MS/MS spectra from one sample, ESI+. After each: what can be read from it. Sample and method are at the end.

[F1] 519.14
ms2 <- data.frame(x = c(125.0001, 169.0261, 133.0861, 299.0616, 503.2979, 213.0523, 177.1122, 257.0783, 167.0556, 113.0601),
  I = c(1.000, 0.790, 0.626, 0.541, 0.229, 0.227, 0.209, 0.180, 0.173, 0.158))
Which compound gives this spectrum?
By mass alone: 113.0601 C6H9O2+. RT 24.5 min.

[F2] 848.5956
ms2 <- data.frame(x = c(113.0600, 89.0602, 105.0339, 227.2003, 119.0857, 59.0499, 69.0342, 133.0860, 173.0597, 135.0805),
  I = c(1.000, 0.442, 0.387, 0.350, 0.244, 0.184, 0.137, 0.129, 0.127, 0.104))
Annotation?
By mass alone: 119.0857 C9H11+, 113.0600 C6H9O2+, 89.0602 C4H9O2+, 69.0342 C4H5O+, 59.0499 C3H7O+. RT 24.4 min.

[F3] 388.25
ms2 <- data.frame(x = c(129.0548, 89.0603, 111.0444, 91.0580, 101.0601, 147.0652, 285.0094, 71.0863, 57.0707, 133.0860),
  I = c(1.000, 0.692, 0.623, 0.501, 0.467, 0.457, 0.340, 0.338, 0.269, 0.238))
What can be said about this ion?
By mass alone: 111.0444 C6H7O2+, 101.0601 C5H9O2+, 89.0603 C4H9O2+, 71.0863 C5H11+, 57.0707 C4H9+. RT 24.4 min.

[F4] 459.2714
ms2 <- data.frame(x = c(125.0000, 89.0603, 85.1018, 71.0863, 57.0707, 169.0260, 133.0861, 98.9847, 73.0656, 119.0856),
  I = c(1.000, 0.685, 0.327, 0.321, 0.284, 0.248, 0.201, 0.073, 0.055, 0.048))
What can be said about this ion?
By mass alone: 89.0603 C4H9O2+, 85.1018 C6H13+, 73.0656 C4H9O+, 71.0863 C5H11+, 57.0707 C4H9+. RT 24.5 min.

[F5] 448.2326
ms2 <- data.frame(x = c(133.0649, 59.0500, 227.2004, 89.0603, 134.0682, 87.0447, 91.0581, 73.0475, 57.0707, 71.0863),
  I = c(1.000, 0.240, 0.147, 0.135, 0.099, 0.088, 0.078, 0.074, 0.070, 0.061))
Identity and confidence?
By mass alone: 89.0603 C4H9O2+, 87.0447 C4H7O2+, 71.0863 C5H11+, 59.0500 C3H7O+, 57.0707 C4H9+. RT 24.6 min.

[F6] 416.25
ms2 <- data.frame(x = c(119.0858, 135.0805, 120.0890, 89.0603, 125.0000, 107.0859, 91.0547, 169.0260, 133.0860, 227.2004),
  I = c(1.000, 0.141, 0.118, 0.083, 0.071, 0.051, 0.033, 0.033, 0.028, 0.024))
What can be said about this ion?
By mass alone: 119.0858 C9H11+, 107.0859 C8H11+, 89.0603 C4H9O2+. RT 24.5 min.

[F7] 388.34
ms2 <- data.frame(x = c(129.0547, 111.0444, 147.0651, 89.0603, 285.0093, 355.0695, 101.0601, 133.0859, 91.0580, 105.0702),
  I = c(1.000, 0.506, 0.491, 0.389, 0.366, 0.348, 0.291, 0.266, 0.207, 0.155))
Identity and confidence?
By mass alone: 111.0444 C6H7O2+, 105.0702 C8H9+, 101.0601 C5H9O2+, 89.0603 C4H9O2+. RT 24.3 min.

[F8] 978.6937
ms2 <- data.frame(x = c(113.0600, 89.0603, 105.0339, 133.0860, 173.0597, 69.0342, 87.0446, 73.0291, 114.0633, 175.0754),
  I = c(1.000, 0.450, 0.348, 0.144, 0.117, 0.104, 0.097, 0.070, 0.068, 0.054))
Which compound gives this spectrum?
By mass alone: 113.0600 C6H9O2+, 89.0603 C4H9O2+, 87.0446 C4H7O2+, 73.0291 C3H5O2+, 69.0342 C4H5O+. RT 24.7 min.

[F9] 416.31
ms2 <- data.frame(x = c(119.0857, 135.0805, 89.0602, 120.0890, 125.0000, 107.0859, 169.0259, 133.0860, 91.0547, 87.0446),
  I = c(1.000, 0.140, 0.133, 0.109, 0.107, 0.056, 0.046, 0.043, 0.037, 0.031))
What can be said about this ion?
By mass alone: 119.0857 C9H11+, 107.0859 C8H11+, 89.0602 C4H9O2+. RT 24.3 min.

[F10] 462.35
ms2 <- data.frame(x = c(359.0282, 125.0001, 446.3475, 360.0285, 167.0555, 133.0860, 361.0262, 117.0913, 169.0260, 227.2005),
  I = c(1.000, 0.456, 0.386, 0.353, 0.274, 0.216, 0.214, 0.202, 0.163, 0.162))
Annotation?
Reads as siloxane background ion. RT 24.4 min.

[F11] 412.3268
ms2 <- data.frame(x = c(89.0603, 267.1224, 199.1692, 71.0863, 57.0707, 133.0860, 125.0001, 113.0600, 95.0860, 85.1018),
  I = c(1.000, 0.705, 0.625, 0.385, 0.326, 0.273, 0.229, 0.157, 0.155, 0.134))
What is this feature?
By mass alone: 113.0600 C6H9O2+, 95.0860 C7H11+, 89.0603 C4H9O2+, 85.1018 C6H13+, 71.0863 C5H11+, 57.0707 C4H9+. RT 24.7 min.

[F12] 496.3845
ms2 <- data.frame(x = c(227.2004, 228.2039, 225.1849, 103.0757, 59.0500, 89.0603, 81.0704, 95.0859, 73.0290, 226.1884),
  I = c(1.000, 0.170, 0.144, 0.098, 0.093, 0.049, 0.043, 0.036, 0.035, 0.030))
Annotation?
By mass alone: 103.0757 C5H11O2+, 59.0500 C3H7O+. RT 24.3 min.

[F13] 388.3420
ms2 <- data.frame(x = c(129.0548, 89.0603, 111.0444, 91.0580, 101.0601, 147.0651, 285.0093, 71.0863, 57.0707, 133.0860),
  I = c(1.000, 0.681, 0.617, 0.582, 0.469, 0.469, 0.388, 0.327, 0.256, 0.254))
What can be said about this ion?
By mass alone: 111.0444 C6H7O2+, 101.0601 C5H9O2+, 89.0603 C4H9O2+, 71.0863 C5H11+, 57.0707 C4H9+. RT 24.8 min.

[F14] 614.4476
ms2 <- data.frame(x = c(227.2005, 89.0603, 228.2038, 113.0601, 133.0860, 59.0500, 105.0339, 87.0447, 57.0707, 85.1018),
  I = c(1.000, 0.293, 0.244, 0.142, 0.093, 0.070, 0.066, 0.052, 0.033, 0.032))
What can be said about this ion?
By mass alone: 113.0601 C6H9O2+, 89.0603 C4H9O2+, 87.0447 C4H7O2+, 59.0500 C3H7O+. RT 24.6 min.

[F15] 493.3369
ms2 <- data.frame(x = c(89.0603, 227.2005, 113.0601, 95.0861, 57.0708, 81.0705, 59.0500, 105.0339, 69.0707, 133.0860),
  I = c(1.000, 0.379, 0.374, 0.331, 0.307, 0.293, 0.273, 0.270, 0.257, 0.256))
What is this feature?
By mass alone: 113.0601 C6H9O2+, 95.0861 C7H11+, 89.0603 C4H9O2+, 81.0705 C6H9+, 69.0707 C5H9+, 59.0500 C3H7O+, 57.0708 C4H9+. RT 24.9 min.

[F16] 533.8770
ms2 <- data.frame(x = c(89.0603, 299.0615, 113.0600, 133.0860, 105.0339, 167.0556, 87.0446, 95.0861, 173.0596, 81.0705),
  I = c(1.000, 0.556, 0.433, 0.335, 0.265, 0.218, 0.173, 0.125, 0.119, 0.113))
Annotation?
By mass alone: 113.0600 C6H9O2+, 95.0861 C7H11+, 89.0603 C4H9O2+, 87.0446 C4H7O2+, 81.0705 C6H9+. RT 24.6 min.

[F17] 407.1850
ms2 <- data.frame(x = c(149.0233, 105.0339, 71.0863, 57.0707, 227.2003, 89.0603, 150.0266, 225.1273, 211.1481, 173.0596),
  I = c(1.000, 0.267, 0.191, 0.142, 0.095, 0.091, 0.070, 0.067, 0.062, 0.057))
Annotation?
By mass alone: 89.0603 C4H9O2+, 71.0863 C5H11+, 57.0707 C4H9+. RT 24.6 min.

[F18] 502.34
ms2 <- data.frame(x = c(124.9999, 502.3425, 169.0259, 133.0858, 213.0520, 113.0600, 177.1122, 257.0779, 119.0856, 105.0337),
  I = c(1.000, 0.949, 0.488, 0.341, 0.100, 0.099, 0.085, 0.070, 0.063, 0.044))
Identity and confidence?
By mass alone: 119.0856 C9H11+, 113.0600 C6H9O2+. RT 24.5 min.

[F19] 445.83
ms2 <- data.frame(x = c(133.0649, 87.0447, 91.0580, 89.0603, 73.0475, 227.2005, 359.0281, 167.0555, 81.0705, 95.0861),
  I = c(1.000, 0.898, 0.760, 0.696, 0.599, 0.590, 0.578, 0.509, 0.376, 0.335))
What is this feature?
By mass alone: 95.0861 C7H11+, 89.0603 C4H9O2+, 87.0447 C4H7O2+, 81.0705 C6H9+. RT 24.4 min.

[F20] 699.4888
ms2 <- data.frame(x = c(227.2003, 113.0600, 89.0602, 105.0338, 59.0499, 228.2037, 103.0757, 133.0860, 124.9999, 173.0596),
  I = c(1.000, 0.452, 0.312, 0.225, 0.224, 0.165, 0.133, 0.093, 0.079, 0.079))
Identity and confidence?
By mass alone: 113.0600 C6H9O2+, 103.0757 C5H11O2+, 89.0602 C4H9O2+, 59.0499 C3H7O+. RT 24.8 min.

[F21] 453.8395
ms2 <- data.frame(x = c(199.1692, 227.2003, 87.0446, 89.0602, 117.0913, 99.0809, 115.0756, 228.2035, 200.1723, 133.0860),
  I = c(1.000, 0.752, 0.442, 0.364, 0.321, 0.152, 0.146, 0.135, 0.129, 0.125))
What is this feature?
By mass alone: 117.0913 C6H13O2+, 115.0756 C6H11O2+, 99.0809 C6H11O+, 89.0602 C4H9O2+, 87.0446 C4H7O2+. RT 24.5 min.

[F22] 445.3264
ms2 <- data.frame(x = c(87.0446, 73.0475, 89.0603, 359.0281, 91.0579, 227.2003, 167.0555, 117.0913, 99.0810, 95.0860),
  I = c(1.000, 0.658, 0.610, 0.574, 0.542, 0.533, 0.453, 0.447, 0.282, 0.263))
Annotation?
By mass alone: 117.0913 C6H13O2+, 99.0810 C6H11O+, 95.0860 C7H11+, 89.0603 C4H9O2+, 87.0446 C4H7O2+. RT 24.6 min.

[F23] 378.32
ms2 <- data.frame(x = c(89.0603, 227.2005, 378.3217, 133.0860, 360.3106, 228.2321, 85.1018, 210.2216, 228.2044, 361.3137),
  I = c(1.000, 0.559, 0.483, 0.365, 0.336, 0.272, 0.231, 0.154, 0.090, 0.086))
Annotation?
By mass alone: 89.0603 C4H9O2+, 85.1018 C6H13+. RT 24.4 min.

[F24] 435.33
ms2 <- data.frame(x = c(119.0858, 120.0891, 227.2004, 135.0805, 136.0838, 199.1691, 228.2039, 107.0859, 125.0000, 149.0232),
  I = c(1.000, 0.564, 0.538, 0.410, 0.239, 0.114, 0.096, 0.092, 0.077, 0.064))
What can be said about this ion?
By mass alone: 119.0858 C9H11+, 107.0859 C8H11+. RT 24.7 min.

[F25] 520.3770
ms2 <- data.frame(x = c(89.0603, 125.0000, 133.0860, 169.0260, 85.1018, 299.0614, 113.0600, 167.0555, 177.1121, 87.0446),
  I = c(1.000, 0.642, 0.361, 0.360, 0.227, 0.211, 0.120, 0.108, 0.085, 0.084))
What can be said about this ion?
By mass alone: 113.0600 C6H9O2+, 89.0603 C4H9O2+, 87.0446 C4H7O2+, 85.1018 C6H13+. RT 24.6 min.

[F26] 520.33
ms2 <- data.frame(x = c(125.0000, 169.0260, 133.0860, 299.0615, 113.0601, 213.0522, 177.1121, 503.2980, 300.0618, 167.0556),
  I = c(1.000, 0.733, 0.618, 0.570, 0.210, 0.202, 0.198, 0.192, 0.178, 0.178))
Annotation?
By mass alone: 113.0601 C6H9O2+. RT 24.4 min.

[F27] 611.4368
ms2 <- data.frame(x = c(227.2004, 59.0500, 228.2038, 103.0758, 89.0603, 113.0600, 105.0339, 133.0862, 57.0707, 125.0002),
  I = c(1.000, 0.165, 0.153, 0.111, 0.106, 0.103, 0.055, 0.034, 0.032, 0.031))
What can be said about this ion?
By mass alone: 113.0600 C6H9O2+, 103.0758 C5H11O2+, 89.0603 C4H9O2+, 59.0500 C3H7O+. RT 24.4 min.

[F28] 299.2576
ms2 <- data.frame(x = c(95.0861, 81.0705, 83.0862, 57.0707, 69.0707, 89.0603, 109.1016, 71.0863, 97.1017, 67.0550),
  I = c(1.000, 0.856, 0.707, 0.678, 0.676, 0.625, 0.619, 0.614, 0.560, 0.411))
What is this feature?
By mass alone: 109.1016 C8H13+, 97.1017 C7H13+, 95.0861 C7H11+, 89.0603 C4H9O2+, 83.0862 C6H11+, 81.0705 C6H9+, 71.0863 C5H11+, 69.0707 C5H9+, 67.0550 C5H7+, 57.0707 C4H9+. RT 24.9 min.

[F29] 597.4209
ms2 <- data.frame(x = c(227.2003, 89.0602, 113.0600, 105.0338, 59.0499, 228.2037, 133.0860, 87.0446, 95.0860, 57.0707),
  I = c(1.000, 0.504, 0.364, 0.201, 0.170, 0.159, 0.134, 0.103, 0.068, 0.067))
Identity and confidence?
By mass alone: 113.0600 C6H9O2+, 95.0860 C7H11+, 89.0602 C4H9O2+, 87.0446 C4H7O2+, 59.0499 C3H7O+, 57.0707 C4H9+. RT 24.6 min.

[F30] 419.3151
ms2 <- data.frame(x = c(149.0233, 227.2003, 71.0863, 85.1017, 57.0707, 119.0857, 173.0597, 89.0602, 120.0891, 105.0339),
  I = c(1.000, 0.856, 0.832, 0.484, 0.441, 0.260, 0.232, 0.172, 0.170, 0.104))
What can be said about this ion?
By mass alone: 119.0857 C9H11+, 89.0602 C4H9O2+, 85.1017 C6H13+, 71.0863 C5H11+, 57.0707 C4H9+. RT 24.8 min.

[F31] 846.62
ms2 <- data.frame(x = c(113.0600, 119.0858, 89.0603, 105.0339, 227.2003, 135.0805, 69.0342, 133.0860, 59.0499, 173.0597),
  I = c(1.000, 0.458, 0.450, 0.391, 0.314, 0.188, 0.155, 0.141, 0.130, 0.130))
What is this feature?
By mass alone: 119.0858 C9H11+, 113.0600 C6H9O2+, 89.0603 C4H9O2+, 69.0342 C4H5O+, 59.0499 C3H7O+. RT 24.7 min.

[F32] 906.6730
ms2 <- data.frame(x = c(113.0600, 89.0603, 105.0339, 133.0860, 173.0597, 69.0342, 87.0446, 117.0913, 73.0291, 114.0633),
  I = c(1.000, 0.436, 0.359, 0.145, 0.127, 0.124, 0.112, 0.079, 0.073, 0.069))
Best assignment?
By mass alone: 117.0913 C6H13O2+, 113.0600 C6H9O2+, 89.0603 C4H9O2+, 87.0446 C4H7O2+, 73.0291 C3H5O2+, 69.0342 C4H5O+. RT 24.6 min.

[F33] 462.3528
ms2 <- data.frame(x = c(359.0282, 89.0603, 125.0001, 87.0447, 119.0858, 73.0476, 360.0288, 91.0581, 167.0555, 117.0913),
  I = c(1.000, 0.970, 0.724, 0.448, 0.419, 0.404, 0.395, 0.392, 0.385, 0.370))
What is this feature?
By mass alone: 119.0858 C9H11+, 117.0913 C6H13O2+, 89.0603 C4H9O2+, 87.0447 C4H7O2+. RT 24.8 min.

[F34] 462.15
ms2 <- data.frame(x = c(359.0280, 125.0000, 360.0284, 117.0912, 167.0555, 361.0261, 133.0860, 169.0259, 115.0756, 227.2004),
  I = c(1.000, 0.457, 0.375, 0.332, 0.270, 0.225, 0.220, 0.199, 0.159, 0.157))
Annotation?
Reads as siloxane background ion. RT 24.8 min.

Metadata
Organism or sample type: Theonella swinhoei
Instrument: Q Exactive
Preparation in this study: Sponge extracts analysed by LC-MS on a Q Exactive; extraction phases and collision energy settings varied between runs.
Study: Theonella swinhoei (white chemotype)
